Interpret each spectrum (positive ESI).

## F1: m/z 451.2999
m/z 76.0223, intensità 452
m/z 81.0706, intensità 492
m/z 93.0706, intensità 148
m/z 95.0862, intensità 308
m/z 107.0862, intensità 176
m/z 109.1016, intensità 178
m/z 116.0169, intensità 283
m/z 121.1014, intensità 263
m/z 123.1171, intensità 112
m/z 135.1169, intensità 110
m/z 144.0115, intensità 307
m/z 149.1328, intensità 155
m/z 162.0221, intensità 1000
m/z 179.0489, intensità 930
Likely formula C25H42N2O3S ([M+H]+, ion C25H43N2O3S+). Class: Carboxylic acids and derivatives. Confidence 0.77. Observed at 562 s.
Peaks: 76.0223 C2H6NS+ | 81.0706 C6H9+ | 93.0706 C7H9+ | 95.0862 C7H11+ | 107.0862 C8H11+ | 109.1016 C8H13+ | 116.0169 C4H6NOS+ | 121.1014 C9H13+ | 123.1171 C9H15+ | 135.1169 C10H15+ | 144.0115 C5H6NO2S+ | 149.1328 C11H17+ | 162.0221 C5H8NO3S+
Possible structures for C25H42N2O3S [M+H]+ (probability): S-[(2E,6E,10E)-geranylgeranyl]-cysteinylglycine, CC(C)=CCCC(C)=CCCC(C)=CCCC(C)=CCSCC(N)C(=O)NCC(=O)O 47% | something else 53%

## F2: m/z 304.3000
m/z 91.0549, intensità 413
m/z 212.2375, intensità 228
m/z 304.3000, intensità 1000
Benzododecinium, CCCCCCCCCCCC[N+](C)(C)Cc1ccccc1 or a close isomer (C21H38N, [M]+). Class: Benzene and substituted derivatives. Confidence 0.97. Observed at 563 s.
Peaks: 91.0549 C7H7+ | 212.2375 C14H30N+ (C7H8 lost) | 304.3000 C21H38N+ (precursor)
Possible structures for C21H38N [M]+ (probability): Benzododecinium, CCCCCCCCCCCC[N+](C)(C)Cc1ccccc1 97% | something else 3%

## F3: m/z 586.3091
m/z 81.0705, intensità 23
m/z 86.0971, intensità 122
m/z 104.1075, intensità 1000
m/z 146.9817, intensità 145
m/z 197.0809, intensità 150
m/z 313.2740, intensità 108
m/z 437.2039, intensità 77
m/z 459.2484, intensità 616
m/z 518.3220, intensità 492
Low-mass fragments fit 104.1075 C5H14NO+, 86.0971 C5H12N+. Possible markers: 104.1075 (choline). Formula: undetermined. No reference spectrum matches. Observed at 565 s.

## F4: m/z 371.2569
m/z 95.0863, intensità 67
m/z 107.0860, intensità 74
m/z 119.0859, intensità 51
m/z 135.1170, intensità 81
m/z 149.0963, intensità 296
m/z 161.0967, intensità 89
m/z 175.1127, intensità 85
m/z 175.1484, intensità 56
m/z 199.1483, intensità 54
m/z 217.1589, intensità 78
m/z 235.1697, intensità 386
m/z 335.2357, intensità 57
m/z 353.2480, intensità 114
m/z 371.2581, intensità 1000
Likely 3-oxochola-4,6-dien-24-oate, CC(CCC(=O)O)C1CCC2C3C=CC4=CC(=O)CCC4(C)C3CCC12C (C24H34O3, [M+H]+). Class: Steroids and steroid derivatives. Confidence 0.86. Observed at 566 s.
Peaks: 95.0863 C7H11+ | 107.0860 C8H11+ | 119.0859 C9H11+ | 135.1170 C10H15+ | 149.0963 C10H13O+ | 161.0967 C11H13O+ | 175.1127 C12H15O+ | 175.1484 C13H19+ | 199.1483 C15H19+ | 217.1589 C15H21O+ | 235.1697 C15H23O2+ | 353.2480 C24H33O2+ (H2O lost) | 371.2581 C24H35O3+ (precursor)
Possible structures for C24H34O3 [M+H]+ (probability): 3-oxochola-4,6-dien-24-oate, CC(CCC(=O)O)C1CCC2C3C=CC4=CC(=O)CCC4(C)C3CCC12C 86% | something else 14%

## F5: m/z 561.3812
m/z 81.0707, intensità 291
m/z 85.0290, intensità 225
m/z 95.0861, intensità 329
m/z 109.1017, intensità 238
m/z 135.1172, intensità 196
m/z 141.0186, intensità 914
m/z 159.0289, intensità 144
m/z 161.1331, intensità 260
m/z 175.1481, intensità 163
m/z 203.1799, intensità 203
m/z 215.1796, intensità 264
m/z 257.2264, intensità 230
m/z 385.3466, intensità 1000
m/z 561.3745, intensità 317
Best ion formula, uncertain: C33H53O7+. Confidence 0.53. Observed at 567 s.
Peaks: 81.0707 C6H9+ | 85.0290 C4H5O2+ | 95.0861 C7H11+ | 109.1017 C8H13+ | 135.1172 C10H15+ | 141.0186 C6H5O4+ | 159.0289 C6H7O5+ | 161.1331 C12H17+ | 175.1481 C13H19+ | 203.1799 C15H23+ | 215.1796 C16H23+ | 257.2264 C19H29+ | 385.3466 C27H45O+ | 561.3745 C33H53O7+ (precursor)

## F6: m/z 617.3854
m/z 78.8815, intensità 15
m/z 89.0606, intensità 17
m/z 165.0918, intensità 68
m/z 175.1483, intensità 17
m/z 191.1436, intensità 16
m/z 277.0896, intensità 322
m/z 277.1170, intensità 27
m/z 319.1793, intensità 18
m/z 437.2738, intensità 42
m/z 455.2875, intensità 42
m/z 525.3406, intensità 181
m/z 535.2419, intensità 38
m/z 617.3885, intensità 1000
Best ion formula, uncertain: C30H58NaO11+. This scan alone may not settle the call. Confidence 0.71. Observed at 567 s.
Peaks: 89.0606 C4H9O2+ | 165.0918 C10H13O2+ | 175.1483 C13H19+ | 191.1436 C13H19O+ | 277.0896 C9H18NaO8+ | 437.2738 C21H41O9+ | 455.2875 C21H43O10+ | 525.3406 C27H50NaO8+ (C3H8O3 lost) | 617.3885 C30H58NaO11+ (precursor)

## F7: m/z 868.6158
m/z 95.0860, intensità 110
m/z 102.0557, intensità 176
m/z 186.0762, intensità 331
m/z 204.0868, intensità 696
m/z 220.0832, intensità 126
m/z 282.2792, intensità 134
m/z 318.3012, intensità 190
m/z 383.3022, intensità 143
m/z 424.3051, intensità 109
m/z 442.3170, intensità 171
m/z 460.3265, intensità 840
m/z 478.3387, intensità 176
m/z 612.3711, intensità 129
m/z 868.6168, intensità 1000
Low-mass fragments fit 102.0557 C4H8NO2+, 95.0860 C7H11+. Formula: undetermined. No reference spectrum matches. Observed at 568 s.

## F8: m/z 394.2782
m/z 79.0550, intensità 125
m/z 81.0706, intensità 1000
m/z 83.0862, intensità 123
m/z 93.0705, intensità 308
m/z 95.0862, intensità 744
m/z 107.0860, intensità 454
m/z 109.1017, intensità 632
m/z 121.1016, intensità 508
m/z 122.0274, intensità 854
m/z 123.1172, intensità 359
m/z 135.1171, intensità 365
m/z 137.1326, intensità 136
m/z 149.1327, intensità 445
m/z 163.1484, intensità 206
Tentatively S-geranylgeranyl-cysteine, CC(C)=CCCC(C)=CCCC(C)=CCCC(C)=CCSCC(N)C(=O)O (C23H39NO2S, [M+H]+). Class: Prenol lipids. Confidence 0.59. Observed at 570 s.
Peaks: 79.0550 C6H7+ | 81.0706 C6H9+ | 83.0862 C6H11+ | 93.0705 C7H9+ | 95.0862 C7H11+ | 107.0860 C8H11+ | 109.1017 C8H13+ | 121.1016 C9H13+ | 122.0274 C3H8NO2S+ | 123.1172 C9H15+ | 135.1171 C10H15+ | 137.1326 C10H17+ | 149.1327 C11H17+ | 163.1484 C12H19+
Possible structures for C23H39NO2S [M+H]+ (probability): S-geranylgeranyl-cysteine, CC(C)=CCCC(C)=CCCC(C)=CCCC(C)=CCSCC(N)C(=O)O 59% | CC(C)=CCCC(C)=CCC(C=C(C)CCC=C(C)C)SCC(N)C(=O)O 6% | CC(C)=CCCC(C)=CCCC(C)=CCCC(C)=CCNC(CS)C(=O)O 5% | CC(C)=CCCC(C)=CCCC(C)=CCCC(C)=CCOC(=O)C(N)CS 3% | something else 27%

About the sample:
Source: Mus musculus
Instrument: Q Exactive
Treatment: iron-enriched diet (0.6% Fe)
Method: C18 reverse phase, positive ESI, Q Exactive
Extract: methanol-water (4:1)
Health: healthy
Time: day 96
Material: feces
Dataset: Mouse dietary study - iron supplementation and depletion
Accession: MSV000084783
